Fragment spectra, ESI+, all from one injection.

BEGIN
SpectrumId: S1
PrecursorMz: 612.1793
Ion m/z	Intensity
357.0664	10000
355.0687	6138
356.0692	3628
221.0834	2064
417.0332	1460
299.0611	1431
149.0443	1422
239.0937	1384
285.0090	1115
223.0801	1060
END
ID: Reads as siloxane background ion. A better scan would help confirm this. RT 5 s.

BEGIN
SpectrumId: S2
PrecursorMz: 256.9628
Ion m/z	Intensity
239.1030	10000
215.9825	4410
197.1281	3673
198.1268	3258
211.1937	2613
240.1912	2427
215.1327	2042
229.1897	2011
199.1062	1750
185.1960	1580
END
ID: Reads as inorganic or metal-containing ion. A better scan would help confirm this. RT 11 s.

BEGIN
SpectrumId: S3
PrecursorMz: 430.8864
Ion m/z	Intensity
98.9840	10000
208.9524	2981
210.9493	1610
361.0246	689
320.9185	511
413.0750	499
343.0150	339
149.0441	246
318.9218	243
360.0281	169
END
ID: Reads as inorganic or metal-containing ion. RT 16 s.

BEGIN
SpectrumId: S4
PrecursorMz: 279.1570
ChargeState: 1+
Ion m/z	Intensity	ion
279.1561	10000	precursor
149.0228	9484	C8H5O3+
261.2202	2810
109.1007	2540	C8H13+
106.8860	1663
195.9324	1652
95.0856	1566	C7H11+
135.1145	1441
109.0856	1411
108.9445	1351
END
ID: C16H23O4+; most likely C16H22O4 as [M+H]+. No structure assigned. A better scan would help confirm this. RT 20 s.
Structure candidates for C16H22O4 [M+H]+, most likely first: Dibutyl phthalate, CCCCOC(=O)c1ccccc1C(=O)OCCCC (0.12) | Diisobutyl phthalate, CC(C)COC(=O)c1ccccc1C(=O)OCC(C)C (0.03) | none of these (0.85)

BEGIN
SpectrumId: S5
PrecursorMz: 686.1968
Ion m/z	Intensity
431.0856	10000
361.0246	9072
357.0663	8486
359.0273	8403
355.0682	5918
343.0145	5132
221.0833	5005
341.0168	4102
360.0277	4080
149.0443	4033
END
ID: Reads as siloxane background ion. RT 21 s.

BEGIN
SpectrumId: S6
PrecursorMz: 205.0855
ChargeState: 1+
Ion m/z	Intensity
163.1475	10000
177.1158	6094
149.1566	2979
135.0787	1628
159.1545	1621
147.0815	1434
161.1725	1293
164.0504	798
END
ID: Best ion formula, uncertain: C12H13O3+. A better scan would help confirm this. Much of the strong signal is not assigned to this ion. RT 59 s.

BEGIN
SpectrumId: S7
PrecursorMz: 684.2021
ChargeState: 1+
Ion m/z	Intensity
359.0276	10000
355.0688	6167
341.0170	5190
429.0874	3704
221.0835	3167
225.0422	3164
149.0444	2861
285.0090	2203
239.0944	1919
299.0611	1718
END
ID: Reads as siloxane background ion. RT 68 s.

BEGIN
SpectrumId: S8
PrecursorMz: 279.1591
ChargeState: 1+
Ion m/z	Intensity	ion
149.0227	10000	C8H5O3+
252.9258	5060
205.1219	2104	C13H17O2+ (loss of C3H6O2)
95.0848	1969	C7H11+
170.9251	1921
261.2172	1800
243.1348	1696
212.9384	1645
109.0998	1539	C8H13+
122.8636	1538
END
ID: C16H23O4+; most likely C16H22O4 as [M+H]+. No structure assigned. Likely class: Benzene and substituted derivatives. RT 85 s.

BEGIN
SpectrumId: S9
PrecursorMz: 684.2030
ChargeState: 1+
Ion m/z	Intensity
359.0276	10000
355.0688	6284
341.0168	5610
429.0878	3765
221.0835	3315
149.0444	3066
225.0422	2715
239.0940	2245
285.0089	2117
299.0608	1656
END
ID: Reads as siloxane background ion. RT 133 s.

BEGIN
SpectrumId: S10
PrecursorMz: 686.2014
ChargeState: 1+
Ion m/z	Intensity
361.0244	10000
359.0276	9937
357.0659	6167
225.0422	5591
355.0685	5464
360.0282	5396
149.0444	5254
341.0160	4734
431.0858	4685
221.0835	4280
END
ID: Reads as siloxane background ion. RT 149 s.

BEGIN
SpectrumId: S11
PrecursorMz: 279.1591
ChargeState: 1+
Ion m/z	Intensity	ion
149.0229	10000	C8H5O3+
198.8957	2621
261.2167	1993
180.8941	1886
261.1479	1868	C16H21O3+ (loss of H2O)
137.0962	1479	C9H13O+
151.1473	1463	C11H19+
215.1098	1459
95.0861	1336	C7H11+
173.1329	1304	C13H17+
END
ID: C16H23O4+; most likely C16H22O4 as [M+H]+. No structure assigned. Likely class: Benzene and substituted derivatives. RT 150 s.
Structure candidates for C16H22O4 [M+H]+, most likely first: Dibutyl phthalate, CCCCOC(=O)c1ccccc1C(=O)OCCCC (0.13) | none of these (0.87)

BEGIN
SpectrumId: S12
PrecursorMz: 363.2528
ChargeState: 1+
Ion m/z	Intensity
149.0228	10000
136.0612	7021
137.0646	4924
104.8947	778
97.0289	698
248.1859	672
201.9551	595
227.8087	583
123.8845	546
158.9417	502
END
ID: C22H35O4+; most likely C22H34O4 as [M+H]+. No structure assigned. Much of the strong signal is not assigned to this ion. RT 151 s.

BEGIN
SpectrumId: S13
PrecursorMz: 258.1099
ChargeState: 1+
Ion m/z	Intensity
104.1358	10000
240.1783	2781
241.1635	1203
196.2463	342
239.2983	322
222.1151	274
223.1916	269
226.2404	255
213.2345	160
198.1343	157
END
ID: Best ion formula, uncertain: C8H21NO6P+. A better scan would help confirm this. Much of the strong signal is not assigned to this ion. RT 159 s.

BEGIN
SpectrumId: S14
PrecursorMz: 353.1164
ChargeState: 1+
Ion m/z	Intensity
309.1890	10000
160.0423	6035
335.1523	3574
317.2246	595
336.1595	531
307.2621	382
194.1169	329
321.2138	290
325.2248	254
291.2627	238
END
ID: The ion is C16H21N2O5S+. A better scan would help confirm this. Much of the strong signal is not assigned to this ion. RT 160 s.

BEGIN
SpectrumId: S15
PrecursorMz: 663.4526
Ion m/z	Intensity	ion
551.3270	10000	C34H48O4P+
495.2637	6997	C30H40O4P+
607.3897	5337	C38H56O4P+ (loss of C4H8)
663.4543	1164	precursor
133.0857	914
439.2067	320
260.1129	291
217.7845	198
103.0386	197
333.1345	196
END
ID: Likely Tris(2,4-di-tert-butylphenyl)phosphate, CC(C)(C)c1ccc(OP(=O)(Oc2ccc(C(C)(C)C)cc2C(C)(C)C)Oc2ccc(C(C)(C)C)cc2C(C)(C)C)c(C(C)(C)C)c1 or a close isomer (C42H63O4P, [M+H]+). RT 163 s.
Structure candidates for C42H63O4P [M+H]+, most likely first: Tris(2,4-di-tert-butylphenyl)phosphate, CC(C)(C)c1ccc(OP(=O)(Oc2ccc(C(C)(C)C)cc2C(C)(C)C)Oc2ccc(C(C)(C)C)cc2C(C)(C)C)c(C(C)(C)C)c1 (0.39) | tris(3,5-ditert-butylphenyl) phosphate, CC(C)(C)c1cc(OP(=O)(Oc2cc(C(C)(C)C)cc(C(C)(C)C)c2)Oc2cc(C(C)(C)C)cc(C(C)(C)C)c2)cc(C(C)(C)C)c1 (0.04) | none of these (0.57)

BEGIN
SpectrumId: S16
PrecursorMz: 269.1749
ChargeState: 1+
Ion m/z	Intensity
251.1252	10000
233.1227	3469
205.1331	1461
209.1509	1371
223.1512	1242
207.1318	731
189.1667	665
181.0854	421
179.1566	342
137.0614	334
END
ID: The ion is C15H25O4+. A better scan would help confirm this. Much of the strong signal is not assigned to this ion. RT 166 s.

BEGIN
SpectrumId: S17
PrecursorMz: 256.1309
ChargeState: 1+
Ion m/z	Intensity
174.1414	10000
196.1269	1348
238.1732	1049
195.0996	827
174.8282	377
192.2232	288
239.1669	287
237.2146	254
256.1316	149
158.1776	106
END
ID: Formula candidates: C16H18NO2+ 0.25. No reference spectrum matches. RT 169 s.

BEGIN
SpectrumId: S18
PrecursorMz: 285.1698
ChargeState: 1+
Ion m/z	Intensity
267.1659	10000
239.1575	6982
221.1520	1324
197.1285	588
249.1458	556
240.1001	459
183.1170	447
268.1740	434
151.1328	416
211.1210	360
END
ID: Best ion formula, uncertain: C15H25O5+. A better scan would help confirm this. Much of the strong signal is not assigned to this ion. RT 171 s.

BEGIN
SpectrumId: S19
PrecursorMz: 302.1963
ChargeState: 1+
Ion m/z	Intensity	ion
302.1956	10000	precursor
102.0912	3394	C5H12NO+
123.1166	1092	C9H15+
202.1066	846	C9H16NO4+
162.0757	319	C6H12NO4+
128.1068	124
184.1692	117
99.0438	101
267.1581	80
97.0646	68
END
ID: Tentatively CC1(C)CC(OC(=O)CCC(=O)O)CC(C)(C)N1CCO or a related isomer (C15H27NO5, [M+H]+). RT 171 s.
Structure candidates for C15H27NO5 [M+H]+, most likely first: CC1(C)CC(O)CC(C)(C)N1CCOC(=O)CCC(=O)O (0.30) | CC1(C)CC(OC(=O)CCC(=O)O)CC(C)(C)N1CCO (0.30) | none of these (0.40)

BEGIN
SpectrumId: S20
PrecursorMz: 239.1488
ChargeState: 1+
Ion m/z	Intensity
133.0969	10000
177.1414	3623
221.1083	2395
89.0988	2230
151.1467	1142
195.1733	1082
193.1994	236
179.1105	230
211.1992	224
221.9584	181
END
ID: The ion is C10H23O6+. A better scan would help confirm this. Much of the strong signal is not assigned to this ion. RT 183 s.

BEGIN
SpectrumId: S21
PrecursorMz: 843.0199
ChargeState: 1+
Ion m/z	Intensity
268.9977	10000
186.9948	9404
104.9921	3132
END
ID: Probably not a sample metabolite as such: salt cluster ion, C20H30O20Na11+. RT 191 s.

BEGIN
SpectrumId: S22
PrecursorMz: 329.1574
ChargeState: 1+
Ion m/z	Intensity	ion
255.1195	10000	C11H20NaO5+ (loss of C3H6O2)
197.0778	9141	C8H14NaO4+
183.0623	7788	C7H12NaO4+
329.1558	6895	precursor
123.0414	5952	C5H8NaO2+
137.0570	4019	C6H10NaO2+
181.0830	3362	C8H14NaO3+
164.9200	3357
138.0646	1439
125.0206	1238	C4H6NaO3+
END
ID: C14H26NaO7+; most likely C14H26O7 as [M+Na]+. No structure assigned. RT 195 s.

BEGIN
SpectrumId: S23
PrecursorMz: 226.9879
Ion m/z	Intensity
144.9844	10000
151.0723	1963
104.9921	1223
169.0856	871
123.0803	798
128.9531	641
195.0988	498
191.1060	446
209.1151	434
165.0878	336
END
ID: Probably not a sample metabolite as such: salt cluster ion, C4H7O5Na4+. RT 198 s.

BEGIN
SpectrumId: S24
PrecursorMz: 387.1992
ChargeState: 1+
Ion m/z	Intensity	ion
255.1194	10000	C11H20NaO5+
387.1977	7808	precursor
183.0622	6323	C7H12NaO4+
128.9531	6235
181.0830	3911	C8H14NaO3+
195.0983	3457	C9H16NaO3+
123.0413	2744	C5H8NaO2+
313.1607	1818	C14H26NaO6+ (loss of C3H6O2)
234.9171	1003
171.1485	951
END
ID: C17H32NaO8+; most likely C17H32O8 as [M+Na]+. No structure assigned. RT 200 s.

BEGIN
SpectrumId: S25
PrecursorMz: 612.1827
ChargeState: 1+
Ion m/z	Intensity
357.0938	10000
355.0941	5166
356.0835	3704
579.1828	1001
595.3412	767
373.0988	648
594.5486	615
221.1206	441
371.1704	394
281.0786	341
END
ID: Formula candidates: C34H30NO10+ 0.09. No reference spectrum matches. RT 219 s.

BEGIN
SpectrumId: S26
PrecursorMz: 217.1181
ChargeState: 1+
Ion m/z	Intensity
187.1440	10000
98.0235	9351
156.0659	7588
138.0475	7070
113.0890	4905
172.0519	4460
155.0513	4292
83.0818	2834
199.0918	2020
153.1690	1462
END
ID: The ion is C9H17N2O4+. A better scan would help confirm this. Much of the strong signal is not assigned to this ion. RT 239 s.

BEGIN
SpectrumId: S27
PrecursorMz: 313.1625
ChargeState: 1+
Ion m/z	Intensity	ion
313.1616	10000	precursor
181.0832	6348	C8H14NaO3+
183.0624	2328	C7H12NaO4+
195.0987	1038	C9H16NaO3+
255.1198	924
123.0415	853	C5H8NaO2+
138.0649	771
137.0571	247
151.0725	189
95.0466	174
END
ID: C14H26NaO6+; most likely C14H26O6 as [M+Na]+. No structure assigned. RT 245 s.

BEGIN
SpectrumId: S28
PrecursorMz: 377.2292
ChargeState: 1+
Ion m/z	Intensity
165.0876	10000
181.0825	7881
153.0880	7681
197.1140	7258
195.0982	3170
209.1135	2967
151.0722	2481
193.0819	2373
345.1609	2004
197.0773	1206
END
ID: Best ion formula, uncertain: C22H33O5+. This spectrum alone may not be enough to confirm it. RT 247 s.

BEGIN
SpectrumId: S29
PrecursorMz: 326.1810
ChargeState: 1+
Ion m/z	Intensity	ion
133.0856	10000	C6H13O3+
221.1013	3484	C9H17O6+
326.1804	3083	precursor
309.1535	2219	C13H25O8+ (loss of NH3)
133.0493	2113	C5H9O4+
177.1116	1263	C8H17O4+
221.1379	864	C10H21O5+
177.0753	623	C7H13O5+
131.0700	184
265.1280	141
END
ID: [M+NH4]+ of C13H24O8; best candidate, uncertain: 1,3,6,9,12,15,18-heptaoxacycloicosan-2-one, O=C1OCCOCCOCCOCCOCCOCCO1. RT 249 s.
Structure candidates for C13H24O8 [M+NH4]+, most likely first: 1,3,6,9,12,15,18-heptaoxacycloicosan-2-one, O=C1OCCOCCOCCOCCOCCOCCO1 (0.70) | 1,4,7,10,13,16-hexaoxacyclooctadecane-2-carboxylic acid, O=C(O)C1COCCOCCOCCOCCOCCO1 (0.05) | none of these (0.25)

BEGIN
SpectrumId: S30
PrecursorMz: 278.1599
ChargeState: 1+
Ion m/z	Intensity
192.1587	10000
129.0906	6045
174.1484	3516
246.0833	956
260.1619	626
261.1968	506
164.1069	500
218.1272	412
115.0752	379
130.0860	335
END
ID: Mass differences fit C3H2O3 to 192.1587. Formula candidates: C12H24NO6+ 0.17. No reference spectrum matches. RT 253 s.

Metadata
Sample origin: Homo sapiens
Mass spectrometer: LTQ Orbitrap Velos
Method: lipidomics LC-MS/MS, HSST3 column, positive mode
Treatment: icMERS-CoV infection
Time: 24 h
Material: primary lung fibroblasts
Title: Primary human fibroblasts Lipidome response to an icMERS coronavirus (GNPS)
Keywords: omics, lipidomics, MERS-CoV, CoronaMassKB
